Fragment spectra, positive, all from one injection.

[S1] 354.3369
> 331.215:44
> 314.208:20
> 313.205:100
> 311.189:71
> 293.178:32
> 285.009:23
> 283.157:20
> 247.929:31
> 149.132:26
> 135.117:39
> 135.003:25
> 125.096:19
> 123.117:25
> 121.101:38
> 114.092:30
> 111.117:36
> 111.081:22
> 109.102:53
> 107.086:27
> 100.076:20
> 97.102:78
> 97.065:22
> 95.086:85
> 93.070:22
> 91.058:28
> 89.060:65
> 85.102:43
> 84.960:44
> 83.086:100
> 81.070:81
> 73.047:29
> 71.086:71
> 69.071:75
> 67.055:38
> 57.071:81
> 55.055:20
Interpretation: By mass alone: 149.132 C11H17+, 135.117 C10H15+, 125.096 C8H13O+, 123.117 C9H15+, 121.101 C9H13+, 114.092 C6H12NO+, 111.117 C8H15+, 111.081 C7H11O+, 109.102 C8H13+, 107.086 C8H11+, 100.076 C5H10NO+, 97.102 C7H13+, 97.065 C6H9O+, 95.086 C7H11+, 93.070 C7H9+, 89.060 C4H9O2+, 85.102 C6H13+, 83.086 C6H11+, 81.070 C6H9+, 71.086 C5H11+, 69.071 C5H9+, 67.055 C5H7+, 57.071 C4H9+. Often a marker: 89.060 (polyethylene glycol unit); isomers are possible. Elutes at 1482 s.

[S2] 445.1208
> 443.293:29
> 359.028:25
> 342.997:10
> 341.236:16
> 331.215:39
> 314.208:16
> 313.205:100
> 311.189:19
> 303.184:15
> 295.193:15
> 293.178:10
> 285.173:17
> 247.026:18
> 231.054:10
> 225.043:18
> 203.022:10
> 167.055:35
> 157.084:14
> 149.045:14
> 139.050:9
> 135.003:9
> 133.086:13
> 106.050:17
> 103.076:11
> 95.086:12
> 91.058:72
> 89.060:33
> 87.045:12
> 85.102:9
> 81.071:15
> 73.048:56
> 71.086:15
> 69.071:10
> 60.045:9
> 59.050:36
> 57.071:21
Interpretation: Likely siloxane background ion. This scan alone may not settle the call. Elutes at 1482 s.

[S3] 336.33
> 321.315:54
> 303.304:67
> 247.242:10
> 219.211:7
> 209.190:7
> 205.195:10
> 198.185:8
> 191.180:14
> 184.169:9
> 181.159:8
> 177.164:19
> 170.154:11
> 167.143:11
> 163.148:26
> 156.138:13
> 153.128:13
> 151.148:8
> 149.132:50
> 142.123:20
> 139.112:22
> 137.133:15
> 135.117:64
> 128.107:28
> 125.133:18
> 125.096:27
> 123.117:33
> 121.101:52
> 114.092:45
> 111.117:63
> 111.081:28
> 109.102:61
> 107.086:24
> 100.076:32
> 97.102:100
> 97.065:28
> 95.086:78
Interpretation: By mass alone: 135.117 C10H15+, 125.133 C9H17+, 125.096 C8H13O+, 123.117 C9H15+, 121.101 C9H13+, 114.092 C6H12NO+, 111.117 C8H15+, 111.081 C7H11O+, 109.102 C8H13+, 107.086 C8H11+, 100.076 C5H10NO+, 97.102 C7H13+, 97.065 C6H9O+, 95.086 C7H11+. Elutes at 1482 s.

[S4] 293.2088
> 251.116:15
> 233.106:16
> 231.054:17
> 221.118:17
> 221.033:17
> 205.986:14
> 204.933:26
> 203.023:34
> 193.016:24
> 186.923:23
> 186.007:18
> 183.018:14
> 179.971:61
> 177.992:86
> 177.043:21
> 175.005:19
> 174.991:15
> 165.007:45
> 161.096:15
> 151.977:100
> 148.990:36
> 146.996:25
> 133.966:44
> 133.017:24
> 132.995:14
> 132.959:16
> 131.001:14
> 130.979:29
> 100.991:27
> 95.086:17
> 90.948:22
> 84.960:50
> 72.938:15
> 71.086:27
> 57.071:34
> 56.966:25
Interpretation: By mass alone: 95.086 C7H11+, 71.086 C5H11+, 57.071 C4H9+. Elutes at 1482 s.

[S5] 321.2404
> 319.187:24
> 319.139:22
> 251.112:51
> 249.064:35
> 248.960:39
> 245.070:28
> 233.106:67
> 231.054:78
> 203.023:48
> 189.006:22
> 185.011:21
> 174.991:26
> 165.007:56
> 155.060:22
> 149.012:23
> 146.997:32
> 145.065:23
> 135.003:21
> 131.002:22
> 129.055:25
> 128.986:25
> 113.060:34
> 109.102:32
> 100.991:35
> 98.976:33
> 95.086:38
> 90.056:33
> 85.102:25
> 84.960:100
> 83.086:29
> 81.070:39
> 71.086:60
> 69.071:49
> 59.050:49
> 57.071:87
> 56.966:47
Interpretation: By mass alone: 129.055 C6H9O3+, 113.060 C6H9O2+, 109.102 C8H13+, 95.086 C7H11+, 90.056 C3H8NO2+, 85.102 C6H13+, 83.086 C6H11+, 81.070 C6H9+, 71.086 C5H11+, 69.071 C5H9+, 59.050 C3H7O+. Elutes at 1482 s.

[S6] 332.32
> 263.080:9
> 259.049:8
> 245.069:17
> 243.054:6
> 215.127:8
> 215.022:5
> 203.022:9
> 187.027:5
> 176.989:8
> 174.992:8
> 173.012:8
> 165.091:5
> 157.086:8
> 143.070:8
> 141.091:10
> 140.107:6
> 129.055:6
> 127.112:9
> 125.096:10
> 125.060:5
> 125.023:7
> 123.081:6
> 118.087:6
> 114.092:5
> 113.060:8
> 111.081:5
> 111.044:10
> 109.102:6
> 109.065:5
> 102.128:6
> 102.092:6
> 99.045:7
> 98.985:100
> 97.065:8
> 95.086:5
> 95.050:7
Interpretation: By mass alone: 129.055 C6H9O3+, 127.112 C8H15O+, 125.096 C8H13O+, 125.060 C7H9O2+, 125.023 C6H5O3+, 123.081 C8H11O+, 118.087 C5H12NO2+, 113.060 C6H9O2+, 111.044 C6H7O2+, 109.102 C8H13+, 102.128 C6H16N+, 102.092 C5H12NO+, 99.045 C5H7O2+, 97.065 C6H9O+, 95.086 C7H11+, 95.050 C6H7O+. Elutes at 1484 s.

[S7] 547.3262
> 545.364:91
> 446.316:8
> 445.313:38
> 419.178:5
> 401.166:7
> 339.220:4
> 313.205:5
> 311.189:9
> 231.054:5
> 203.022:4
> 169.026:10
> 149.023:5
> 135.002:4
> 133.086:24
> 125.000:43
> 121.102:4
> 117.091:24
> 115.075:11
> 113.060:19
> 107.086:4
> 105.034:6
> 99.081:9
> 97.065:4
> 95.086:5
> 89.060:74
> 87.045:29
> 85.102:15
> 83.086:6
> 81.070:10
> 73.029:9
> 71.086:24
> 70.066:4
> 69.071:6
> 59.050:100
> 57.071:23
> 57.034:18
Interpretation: By mass alone: 133.086 C6H13O3+, 117.091 C6H13O2+, 115.075 C6H11O2+, 113.060 C6H9O2+, 99.081 C6H11O+, 95.086 C7H11+, 89.060 C4H9O2+, 87.045 C4H7O2+, 85.102 C6H13+, 83.086 C6H11+, 81.070 C6H9+, 73.029 C3H5O2+, 71.086 C5H11+, 69.071 C5H9+, 59.050 C3H7O+, 57.071 C4H9+, 57.034 C3H5O+. Often a marker: 133.086 (polyethylene glycol unit), 89.060 (polyethylene glycol unit); isomers are possible. Elutes at 1485 s.

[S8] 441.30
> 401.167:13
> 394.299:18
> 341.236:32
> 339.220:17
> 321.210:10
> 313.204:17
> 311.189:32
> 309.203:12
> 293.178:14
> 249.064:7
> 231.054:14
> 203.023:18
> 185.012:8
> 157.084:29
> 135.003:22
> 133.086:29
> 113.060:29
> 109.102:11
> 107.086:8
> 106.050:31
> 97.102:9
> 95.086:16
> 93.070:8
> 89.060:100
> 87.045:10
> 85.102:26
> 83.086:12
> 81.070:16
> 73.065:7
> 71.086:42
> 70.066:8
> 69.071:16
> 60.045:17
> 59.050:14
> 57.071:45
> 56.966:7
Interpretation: By mass alone: 133.086 C6H13O3+, 113.060 C6H9O2+, 109.102 C8H13+, 107.086 C8H11+, 106.050 C3H8NO3+, 97.102 C7H13+, 95.086 C7H11+, 93.070 C7H9+, 89.060 C4H9O2+, 87.045 C4H7O2+, 85.102 C6H13+, 83.086 C6H11+, 81.070 C6H9+, 73.065 C4H9O+, 71.086 C5H11+, 70.066 C4H8N+, 69.071 C5H9+, 60.045 C2H6NO+, 59.050 C3H7O+, 57.071 C4H9+. Often a marker: 133.086 (polyethylene glycol unit), 89.060 (polyethylene glycol unit); isomers are possible. Elutes at 1485 s.

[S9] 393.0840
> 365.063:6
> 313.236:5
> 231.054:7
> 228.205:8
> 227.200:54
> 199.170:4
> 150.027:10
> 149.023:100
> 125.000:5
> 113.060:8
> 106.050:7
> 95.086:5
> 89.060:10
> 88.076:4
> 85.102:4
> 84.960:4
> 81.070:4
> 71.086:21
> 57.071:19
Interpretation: By mass alone: 113.060 C6H9O2+, 106.050 C3H8NO3+, 95.086 C7H11+, 89.060 C4H9O2+, 71.086 C5H11+, 57.071 C4H9+. Elutes at 1487 s.

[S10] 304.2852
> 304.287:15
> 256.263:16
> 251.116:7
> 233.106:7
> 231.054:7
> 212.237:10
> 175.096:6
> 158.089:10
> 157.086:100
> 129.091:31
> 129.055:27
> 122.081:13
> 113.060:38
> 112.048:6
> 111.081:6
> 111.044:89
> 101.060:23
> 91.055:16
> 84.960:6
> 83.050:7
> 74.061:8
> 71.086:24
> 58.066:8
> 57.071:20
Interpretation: By mass alone: 122.081 C4H12NO3+, 101.060 C5H9O2+, 91.055 C7H7+, 83.050 C5H7O+, 74.061 C3H8NO+, 71.086 C5H11+, 58.066 C3H8N+, 57.071 C4H9+. Often a marker: 91.055 (benzyl or tropylium); isomers are possible. Elutes at 1487 s.

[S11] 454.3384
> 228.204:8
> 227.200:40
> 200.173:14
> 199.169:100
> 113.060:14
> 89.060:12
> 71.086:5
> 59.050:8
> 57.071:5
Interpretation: By mass alone: 113.060 C6H9O2+, 89.060 C4H9O2+, 71.086 C5H11+, 59.050 C3H7O+. Elutes at 1487 s.

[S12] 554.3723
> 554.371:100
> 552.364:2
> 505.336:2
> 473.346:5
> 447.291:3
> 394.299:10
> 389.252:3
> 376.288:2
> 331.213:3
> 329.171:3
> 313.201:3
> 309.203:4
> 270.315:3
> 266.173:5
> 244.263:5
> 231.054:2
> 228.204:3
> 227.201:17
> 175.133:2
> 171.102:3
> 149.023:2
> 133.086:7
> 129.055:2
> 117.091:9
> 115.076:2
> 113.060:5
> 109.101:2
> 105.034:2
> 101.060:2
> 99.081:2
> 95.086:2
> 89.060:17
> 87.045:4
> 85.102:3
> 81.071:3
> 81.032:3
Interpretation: By mass alone: 129.055 C6H9O3+, 117.091 C6H13O2+, 115.076 C6H11O2+, 113.060 C6H9O2+, 109.101 C8H13+, 101.060 C5H9O2+, 99.081 C6H11O+, 95.086 C7H11+, 89.060 C4H9O2+, 87.045 C4H7O2+, 85.102 C6H13+, 81.071 C6H9+. Often a marker: 89.060 (polyethylene glycol unit); isomers are possible. Elutes at 1487 s.

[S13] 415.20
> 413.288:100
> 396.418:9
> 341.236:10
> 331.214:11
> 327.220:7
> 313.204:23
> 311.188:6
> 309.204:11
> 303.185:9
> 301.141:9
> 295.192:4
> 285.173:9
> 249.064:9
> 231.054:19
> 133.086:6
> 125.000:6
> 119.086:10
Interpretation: Probably not a sample metabolite as such: calcium adduct ion, CaC17H33N3O6+. Elutes at 1488 s.

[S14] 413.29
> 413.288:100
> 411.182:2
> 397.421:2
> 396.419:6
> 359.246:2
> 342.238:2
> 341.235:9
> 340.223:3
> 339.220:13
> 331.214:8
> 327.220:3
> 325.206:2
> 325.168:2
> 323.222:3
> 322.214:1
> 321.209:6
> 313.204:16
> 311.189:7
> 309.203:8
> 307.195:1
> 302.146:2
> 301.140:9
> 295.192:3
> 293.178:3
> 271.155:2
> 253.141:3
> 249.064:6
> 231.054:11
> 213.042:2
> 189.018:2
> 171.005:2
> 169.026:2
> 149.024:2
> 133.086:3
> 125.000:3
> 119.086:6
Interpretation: By mass alone: 119.086 C9H11+. Elutes at 1488 s.

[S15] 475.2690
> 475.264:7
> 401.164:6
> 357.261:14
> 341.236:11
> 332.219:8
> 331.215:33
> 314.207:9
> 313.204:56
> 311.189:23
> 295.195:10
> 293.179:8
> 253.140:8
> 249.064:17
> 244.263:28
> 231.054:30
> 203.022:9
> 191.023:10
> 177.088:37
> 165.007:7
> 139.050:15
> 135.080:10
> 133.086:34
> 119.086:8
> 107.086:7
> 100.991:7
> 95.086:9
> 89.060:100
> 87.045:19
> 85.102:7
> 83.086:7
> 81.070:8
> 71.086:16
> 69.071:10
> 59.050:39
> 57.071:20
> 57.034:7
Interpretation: By mass alone: 119.086 C9H11+, 107.086 C8H11+, 95.086 C7H11+, 89.060 C4H9O2+, 87.045 C4H7O2+, 85.102 C6H13+, 83.086 C6H11+, 81.070 C6H9+, 71.086 C5H11+, 69.071 C5H9+, 59.050 C3H7O+, 57.071 C4H9+, 57.034 C3H5O+. Often a marker: 89.060 (polyethylene glycol unit); isomers are possible. Elutes at 1490 s.

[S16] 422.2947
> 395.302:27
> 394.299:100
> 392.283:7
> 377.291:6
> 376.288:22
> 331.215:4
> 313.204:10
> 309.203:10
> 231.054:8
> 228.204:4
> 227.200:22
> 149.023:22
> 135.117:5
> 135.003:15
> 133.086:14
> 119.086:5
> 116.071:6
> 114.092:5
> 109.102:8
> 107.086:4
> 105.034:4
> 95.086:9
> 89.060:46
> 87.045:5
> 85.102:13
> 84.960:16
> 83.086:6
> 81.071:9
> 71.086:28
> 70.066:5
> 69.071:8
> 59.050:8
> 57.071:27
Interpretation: By mass alone: 135.117 C10H15+, 116.071 C5H10NO2+, 114.092 C6H12NO+, 109.102 C8H13+, 95.086 C7H11+, 89.060 C4H9O2+, 87.045 C4H7O2+, 85.102 C6H13+, 83.086 C6H11+, 81.071 C6H9+, 71.086 C5H11+, 69.071 C5H9+, 59.050 C3H7O+, 57.071 C4H9+. Often a marker: 89.060 (polyethylene glycol unit); isomers are possible. Elutes at 1491 s.

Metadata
Source: Theonella swinhoei
Instrument: Q Exactive
Preparation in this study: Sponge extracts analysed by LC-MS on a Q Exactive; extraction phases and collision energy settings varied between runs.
Dataset: Theonella swinhoei (white chemotype)
